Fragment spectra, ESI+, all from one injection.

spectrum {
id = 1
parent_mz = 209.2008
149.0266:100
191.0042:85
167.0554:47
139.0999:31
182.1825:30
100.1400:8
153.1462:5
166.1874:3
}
Tentative composition C13H25N2+. Possibly formed in the source. Some main peaks are unassigned, so the spectrum may be mixed. Retention time: 31.8 min.

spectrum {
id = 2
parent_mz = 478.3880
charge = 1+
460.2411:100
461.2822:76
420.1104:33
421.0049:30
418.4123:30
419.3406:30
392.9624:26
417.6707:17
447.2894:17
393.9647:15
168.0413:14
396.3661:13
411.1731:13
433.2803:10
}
Tentative composition C29H52NO4+. This scan alone may not settle the call. Some main peaks are unassigned, so the spectrum may be mixed. Retention time: 31.9 min.

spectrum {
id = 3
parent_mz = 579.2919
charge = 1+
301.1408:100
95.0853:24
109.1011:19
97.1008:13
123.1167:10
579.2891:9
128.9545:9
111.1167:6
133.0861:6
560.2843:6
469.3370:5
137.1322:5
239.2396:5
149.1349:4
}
Tentative composition C32H44NaO8+. Estimated probability 0.59. Retention time: 32.4 min.
Fragment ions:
- 579.2891 precursor
- 301.1408 C16H22NaO4+
- 137.1322 C10H17+
- 123.1167 C9H15+
- 111.1167 C8H15+
- 109.1011 C8H13+
- 97.1008 C7H13+
- 95.0853 C7H11+

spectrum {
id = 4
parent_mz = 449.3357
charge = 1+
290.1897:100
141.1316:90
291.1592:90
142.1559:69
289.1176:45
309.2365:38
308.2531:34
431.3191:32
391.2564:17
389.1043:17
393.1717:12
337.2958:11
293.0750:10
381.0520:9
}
Tentative composition C26H45N2O4+. This scan alone may not settle the call. Retention time: 32.6 min.

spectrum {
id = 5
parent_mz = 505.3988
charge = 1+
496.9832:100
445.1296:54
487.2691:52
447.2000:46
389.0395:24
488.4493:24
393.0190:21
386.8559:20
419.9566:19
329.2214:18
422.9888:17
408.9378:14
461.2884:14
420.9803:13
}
Tentative composition C30H53N2O4+. This scan alone may not settle the call. Some main peaks are unassigned, so the spectrum may be mixed. Retention time: 32.6 min.

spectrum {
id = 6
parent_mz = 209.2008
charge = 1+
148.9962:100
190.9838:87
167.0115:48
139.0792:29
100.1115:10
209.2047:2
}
Likely siloxane background ion. This scan alone may not settle the call. Estimated probability 0.93. Retention time: 32.9 min.

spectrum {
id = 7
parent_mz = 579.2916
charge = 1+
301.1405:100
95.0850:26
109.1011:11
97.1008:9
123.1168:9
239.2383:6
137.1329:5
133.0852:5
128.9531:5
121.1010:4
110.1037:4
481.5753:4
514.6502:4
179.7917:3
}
Tentative composition C32H44NaO8+. Estimated probability 0.59. Retention time: 33.0 min.
Fragment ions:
- 301.1405 C16H22NaO4+
- 137.1329 C10H17+
- 123.1168 C9H15+
- 121.1010 C9H13+
- 109.1011 C8H13+
- 97.1008 C7H13+
- 95.0850 C7H11+

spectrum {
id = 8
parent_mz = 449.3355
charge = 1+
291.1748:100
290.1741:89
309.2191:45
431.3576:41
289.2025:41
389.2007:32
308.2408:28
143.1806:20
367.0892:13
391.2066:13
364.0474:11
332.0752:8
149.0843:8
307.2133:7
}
Tentative composition C26H45N2O4+. This scan alone may not settle the call. Retention time: 33.2 min.

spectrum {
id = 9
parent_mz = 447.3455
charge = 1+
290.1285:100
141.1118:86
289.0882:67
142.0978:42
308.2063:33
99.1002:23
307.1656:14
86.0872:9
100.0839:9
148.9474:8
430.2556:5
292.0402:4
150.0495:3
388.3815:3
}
Tentative composition C28H47O4+. Some main peaks are unassigned, so the spectrum may be mixed. Retention time: 33.2 min.

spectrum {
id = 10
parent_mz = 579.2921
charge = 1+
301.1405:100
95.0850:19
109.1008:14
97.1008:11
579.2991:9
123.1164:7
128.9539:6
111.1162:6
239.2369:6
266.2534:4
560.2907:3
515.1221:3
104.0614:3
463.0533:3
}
Tentative composition C32H44NaO8+. Estimated probability 0.59. Retention time: 33.4 min.
Fragment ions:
- 579.2991 precursor
- 301.1405 C16H22NaO4+
- 239.2369 C16H31O+
- 123.1164 C9H15+
- 111.1162 C8H15+
- 109.1008 C8H13+
- 97.1008 C7H13+
- 95.0850 C7H11+

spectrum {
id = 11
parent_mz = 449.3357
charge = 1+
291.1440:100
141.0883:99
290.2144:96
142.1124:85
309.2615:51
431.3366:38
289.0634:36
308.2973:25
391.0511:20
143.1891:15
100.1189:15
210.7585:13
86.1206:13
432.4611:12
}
Tentative composition C26H45N2O4+. This scan alone may not settle the call. Retention time: 34.0 min.

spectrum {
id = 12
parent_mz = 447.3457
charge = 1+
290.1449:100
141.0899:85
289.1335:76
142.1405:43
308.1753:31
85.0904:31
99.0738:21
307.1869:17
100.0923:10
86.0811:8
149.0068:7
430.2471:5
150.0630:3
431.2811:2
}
Tentative composition C28H47O4+. This scan alone may not settle the call. Some main peaks are unassigned, so the spectrum may be mixed. Retention time: 34.1 min.

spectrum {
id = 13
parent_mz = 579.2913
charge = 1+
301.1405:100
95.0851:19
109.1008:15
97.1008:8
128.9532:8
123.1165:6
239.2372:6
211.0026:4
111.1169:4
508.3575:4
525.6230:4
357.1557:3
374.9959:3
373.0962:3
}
Tentative composition C32H44NaO8+. Estimated probability 0.59. Retention time: 34.1 min.
Fragment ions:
- 301.1405 C16H22NaO4+
- 239.2372 C16H31O+
- 123.1165 C9H15+
- 109.1008 C8H13+
- 97.1008 C7H13+
- 95.0851 C7H11+

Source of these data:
Organism: Homo sapiens
Run details: material: plasma; extract: modified Folch chloroform/methanol; method: LC-MS positive mode, Orbitrap Velos, CSH column
Study: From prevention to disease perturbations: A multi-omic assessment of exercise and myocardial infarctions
